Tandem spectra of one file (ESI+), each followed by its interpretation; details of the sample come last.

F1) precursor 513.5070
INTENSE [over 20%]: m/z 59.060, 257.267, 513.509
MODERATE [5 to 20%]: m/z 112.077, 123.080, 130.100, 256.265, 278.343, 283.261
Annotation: Best ion formula, uncertain: C32H66NO3+. What was isolated is the M+1 isotope of that ion. tR 14.8 min. Collision energy 30.

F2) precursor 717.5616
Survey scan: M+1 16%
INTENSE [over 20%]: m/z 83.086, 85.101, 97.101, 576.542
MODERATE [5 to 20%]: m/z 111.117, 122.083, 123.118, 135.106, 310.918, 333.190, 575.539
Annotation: Ion formula C40H79NO7P+; adduct and structure open. What was isolated is the M+1 isotope of that ion. tR 14.8 min. Collision energy 30.

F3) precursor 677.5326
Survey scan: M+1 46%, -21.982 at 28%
INTENSE [over 20%]: m/z 677.533 [precursor]
MODERATE [5 to 20%]: m/z 617.510 [C37H70NaO5+ (loss of C2H4O2)]
FAINT [up to 5%]: m/z 75.084, 81.874, 96.091, 285.242 [C17H33O3+], 286.246, 356.659, 365.184, 509.276, 510.715, 565.343, 618.516
Annotation: Ion C39H74NaO7+, likely [M+Na]+ of C39H74O7; structure open. Another ion of the same compound would help confirm this. tR 14.9 min. Collision energy 30.

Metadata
Species: Caenorhabditis elegans
MS platform: Thermo Orbitrap ID-X Tribrid
Sample: time: day 1 adult; material: whole worms (day 1 adults); genotype: osm-8(dr170) mutant; method: positive mode lipidomics, C18; medium: NGM plates with OP50, 51 mM NaCl; sample source: C.Elegans tissue
Title: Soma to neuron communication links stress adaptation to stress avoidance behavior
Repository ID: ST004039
